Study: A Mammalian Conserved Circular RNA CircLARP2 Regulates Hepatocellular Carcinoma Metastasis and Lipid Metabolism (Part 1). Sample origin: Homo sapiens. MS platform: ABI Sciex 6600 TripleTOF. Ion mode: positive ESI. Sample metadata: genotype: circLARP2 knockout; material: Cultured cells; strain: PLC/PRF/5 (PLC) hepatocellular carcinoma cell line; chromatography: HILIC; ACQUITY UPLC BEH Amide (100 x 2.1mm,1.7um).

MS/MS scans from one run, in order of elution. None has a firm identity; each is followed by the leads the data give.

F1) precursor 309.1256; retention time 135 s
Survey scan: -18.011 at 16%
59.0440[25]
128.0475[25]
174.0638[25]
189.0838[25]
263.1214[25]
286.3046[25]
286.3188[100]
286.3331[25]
Tentative composition C15H21N2O3S+. Much of the strong signal is not assigned to this ion.

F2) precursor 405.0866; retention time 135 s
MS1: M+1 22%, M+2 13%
298.1200[100] "C16H21KNO2+ (CHNO3S lost)"
387.2543[100]
Ion C17H22KN2O5S+, likely [M+K]+ of C17H22N2O5S; structure open. Another ion of the same compound would help confirm this. Estimated probability 0.74.

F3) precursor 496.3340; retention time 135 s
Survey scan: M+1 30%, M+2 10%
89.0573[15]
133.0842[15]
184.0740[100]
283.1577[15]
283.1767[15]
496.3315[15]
Tentative composition C24H51NO7P+. Estimated probability 0.65.

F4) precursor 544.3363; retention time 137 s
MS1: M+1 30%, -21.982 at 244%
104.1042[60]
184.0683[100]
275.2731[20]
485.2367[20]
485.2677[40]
The ion is C26H52NNaO7P+. Another ion of the same compound would help confirm this.

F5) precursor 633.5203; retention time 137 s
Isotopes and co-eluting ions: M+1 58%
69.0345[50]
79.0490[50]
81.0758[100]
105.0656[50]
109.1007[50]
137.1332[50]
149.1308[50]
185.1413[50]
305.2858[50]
Tentative composition C43H69O3+.

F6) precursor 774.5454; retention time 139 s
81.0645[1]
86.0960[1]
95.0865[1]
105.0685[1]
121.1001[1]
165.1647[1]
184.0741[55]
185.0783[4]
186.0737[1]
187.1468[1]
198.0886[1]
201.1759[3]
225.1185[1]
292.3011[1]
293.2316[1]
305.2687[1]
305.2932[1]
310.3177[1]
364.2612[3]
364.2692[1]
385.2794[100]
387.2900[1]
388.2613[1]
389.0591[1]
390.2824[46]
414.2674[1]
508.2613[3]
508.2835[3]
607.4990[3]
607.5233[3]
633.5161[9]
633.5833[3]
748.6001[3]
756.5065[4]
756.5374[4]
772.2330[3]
The ion is C45H77NO7P+.

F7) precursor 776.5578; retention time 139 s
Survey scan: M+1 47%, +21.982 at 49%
79.0540[2]
95.0837[2]
121.0939[2]
135.1085[2]
184.0779[32]
185.0745[4]
186.0737[2]
364.2343[2]
364.2504[2]
385.2739[100] "C25H37O3+"
386.2730[23]
387.2872[23] "C25H39O3+"
390.2852[14]
390.2907[6]
391.2769[11]
391.2991[4]
392.2921[30]
394.3237[2]
413.2983[4]
413.3241[2]
466.3138[2]
508.2486[2]
508.2867[2]
509.3009[2]
510.3036[2]
635.5161[23] "C39H72O4P+ (C6H7NO3 lost)"
635.5480[9] "C40H76O3P+ (C5H3NO4 lost)"
635.5834[4]
758.5060[4]
758.5679[7]
758.6028[4]
774.5347[4]
774.5739[9]
774.6012[4]
774.6364[4]
776.5618[52] "C45H79NO7P+ precursor"
Tentative composition C45H79NO7P+. Class: Glycerophospholipids. Estimated probability 0.89.

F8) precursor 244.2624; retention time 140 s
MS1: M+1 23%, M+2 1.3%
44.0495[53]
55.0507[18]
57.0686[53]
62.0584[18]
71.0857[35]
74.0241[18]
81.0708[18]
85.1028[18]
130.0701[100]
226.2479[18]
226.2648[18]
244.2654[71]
Fragments with one fitting formula: 71.0857 C5H11+, 57.0686 C4H9+, 44.0495 C2H6N+.

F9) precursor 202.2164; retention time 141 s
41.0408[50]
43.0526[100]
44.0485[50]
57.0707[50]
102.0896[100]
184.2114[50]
Tentative composition C12H28NO+. Much of the strong signal is not assigned to this ion.

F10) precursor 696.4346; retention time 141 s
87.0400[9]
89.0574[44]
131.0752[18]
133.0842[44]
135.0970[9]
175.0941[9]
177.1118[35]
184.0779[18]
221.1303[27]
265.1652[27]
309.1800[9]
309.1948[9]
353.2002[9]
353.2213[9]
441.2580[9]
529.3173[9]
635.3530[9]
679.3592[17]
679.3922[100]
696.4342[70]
Tentative composition C30H66NO16+. This scan alone may not settle the call.

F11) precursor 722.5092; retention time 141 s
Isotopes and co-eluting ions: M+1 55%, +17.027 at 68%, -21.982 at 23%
69.0707[11] "C5H9+"
81.0645[11]
145.1034[11]
171.1174[11] "C13H15+"
184.0722[34] "C5H15NO4P+"
201.1640[11] "C15H21+"
359.2711[100]
361.2795[23]
362.2230[11]
364.2531[57]
364.2692[57]
581.4919[46] "C39H65O3+ (C2H8NO4P lost)"
Tentative composition C41H73NO7P+. Class: Glycerophospholipids. Estimated probability 0.72.

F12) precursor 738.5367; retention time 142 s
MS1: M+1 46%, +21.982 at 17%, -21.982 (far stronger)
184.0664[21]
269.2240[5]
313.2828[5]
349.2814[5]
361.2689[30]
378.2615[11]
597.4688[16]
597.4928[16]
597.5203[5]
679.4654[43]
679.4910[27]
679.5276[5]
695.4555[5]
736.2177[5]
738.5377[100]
Precursor loses C3H9N to 679.4654, C2H8NO4P to 597.5203.

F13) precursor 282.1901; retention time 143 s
45.0342[100] "C2H5O+"
69.0695[20] "C5H9+"
89.0587[80] "C4H9O2+ (C8H19NO4 lost)"
133.0777[20]
133.0890[20]
150.0779[60]
Tentative composition C12H28NO6+. This scan alone may not settle the call. Estimated probability 0.74.
Chance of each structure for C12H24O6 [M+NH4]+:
- 30% 18-Crown-6, C1COCCOCCOCCOCCOCCO1
- 70% something else

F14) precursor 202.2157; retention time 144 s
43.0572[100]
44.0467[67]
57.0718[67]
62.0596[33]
The ion is C12H28NO+. This scan alone may not settle the call. Much of the strong signal is not assigned to this ion.

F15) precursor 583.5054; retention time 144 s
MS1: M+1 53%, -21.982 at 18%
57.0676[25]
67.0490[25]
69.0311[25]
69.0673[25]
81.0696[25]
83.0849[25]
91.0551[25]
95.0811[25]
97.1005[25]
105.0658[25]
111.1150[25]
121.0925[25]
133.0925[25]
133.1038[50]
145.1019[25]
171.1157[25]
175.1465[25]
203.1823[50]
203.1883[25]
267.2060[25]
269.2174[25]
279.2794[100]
Fragments with one fitting formula: 145.1019 C11H13+, 97.1005 C7H13+, 91.0551 C7H7+, 83.0849 C6H11+, 81.0696 C6H9+. Commonly read as 91.0551 (benzyl or tropylium), though other structures fit.

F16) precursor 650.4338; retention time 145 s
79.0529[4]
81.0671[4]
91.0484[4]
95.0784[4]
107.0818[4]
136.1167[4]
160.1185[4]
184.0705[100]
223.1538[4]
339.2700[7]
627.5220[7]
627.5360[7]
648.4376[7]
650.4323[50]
Tentative composition C33H65NO9P+. This scan alone may not settle the call.
